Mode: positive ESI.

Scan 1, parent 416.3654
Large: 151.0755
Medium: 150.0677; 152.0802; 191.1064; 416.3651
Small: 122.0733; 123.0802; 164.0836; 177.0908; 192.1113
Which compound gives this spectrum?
Tentative formulas, best first: C24H51NO2P+ (score 0.15, explains 72%). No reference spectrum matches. It comes off at 657 s.

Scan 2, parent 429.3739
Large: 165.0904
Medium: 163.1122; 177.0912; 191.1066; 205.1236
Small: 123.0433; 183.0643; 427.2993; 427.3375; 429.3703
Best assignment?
Composition C29H49O2+; not identified further. A better scan would help confirm this. (p = 0.97). It comes off at 660 s.
Peaks:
- 123.0433 = C7H7O2+
- 163.1122 = C11H15O+
- 165.0904 = C10H13O2+
- 177.0912 = C11H13O2+
- 191.1066 = C12H15O2+
- 205.1236 = C13H17O2+
- 429.3703 = C29H49O2+ precursor

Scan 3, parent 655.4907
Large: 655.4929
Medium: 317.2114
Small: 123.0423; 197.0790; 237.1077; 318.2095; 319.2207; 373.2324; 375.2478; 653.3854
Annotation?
Tentative composition C39H68NaO6+. It comes off at 663 s.
Peaks:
- 123.0423 = C5H8NaO2+
- 197.0790 = C8H14NaO4+
- 317.2114 = C20H29O3+
- 655.4929 = C39H68NaO6+ precursor

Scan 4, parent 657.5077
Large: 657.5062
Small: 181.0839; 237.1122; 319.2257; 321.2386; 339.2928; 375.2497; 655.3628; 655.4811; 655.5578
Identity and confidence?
Ion C39H70NaO6+, likely [M+Na]+ of C39H70O6; structure open. It comes off at 675 s.

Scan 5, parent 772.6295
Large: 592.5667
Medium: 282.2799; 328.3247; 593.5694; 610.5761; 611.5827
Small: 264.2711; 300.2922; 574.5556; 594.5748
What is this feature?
Ion C44H86NO9+, likely [M+H]+ of C44H85NO9; structure open. Class: Sphingolipids. (p = 0.99). It comes off at 679 s.
Peaks:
- 282.2799 = C18H36NO+
- 574.5556 = C38H72NO2+
- 592.5667 = C38H74NO3+
- 610.5761 = C38H76NO4+

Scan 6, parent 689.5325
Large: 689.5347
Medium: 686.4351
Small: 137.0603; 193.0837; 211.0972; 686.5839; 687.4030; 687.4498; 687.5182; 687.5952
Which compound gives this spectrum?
Fragments with one fitting formula: 137.0603 C8H9O2+. No confident formula. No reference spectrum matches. It comes off at 694 s.

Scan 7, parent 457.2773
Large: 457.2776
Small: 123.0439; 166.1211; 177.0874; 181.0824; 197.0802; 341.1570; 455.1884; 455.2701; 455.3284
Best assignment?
Tentative composition C22H42NaO8+. A better scan would help confirm this. It comes off at 695 s.

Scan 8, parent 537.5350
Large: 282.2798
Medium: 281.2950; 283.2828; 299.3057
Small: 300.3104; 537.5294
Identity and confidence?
Tentatively N-[2-(hexadecanoylamino)ethyl]hexadecanamide, CCCCCCCCCCCCCCCC(=O)NCCNC(=O)CCCCCCCCCCCCCCC or a related isomer (C34H68N2O2, [M+H]+). Class: Fatty Acyls. (p = 0.68). It comes off at 725 s.
Ranked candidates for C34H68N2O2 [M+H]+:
- N-[2-(hexadecanoylamino)ethyl]hexadecanamide, CCCCCCCCCCCCCCCC(=O)NCCNC(=O)CCCCCCCCCCCCCCC, p=0.68
- none of these, p=0.32
Peaks:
- 281.2950 = C18H37N2+
- 282.2798 = C18H36NO+
- 299.3057 = C18H39N2O+

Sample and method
Source given for the study: food metagenome
Mass spectrometer: maXis
Preparation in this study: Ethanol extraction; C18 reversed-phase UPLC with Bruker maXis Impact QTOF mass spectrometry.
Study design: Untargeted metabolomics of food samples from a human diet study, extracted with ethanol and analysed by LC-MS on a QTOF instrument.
Method: C18 RP-UPLC, Bruker maXis Impact QTOF
Extract: ethanol
Material: food
Data set: ONR - Human Diet - QTOF
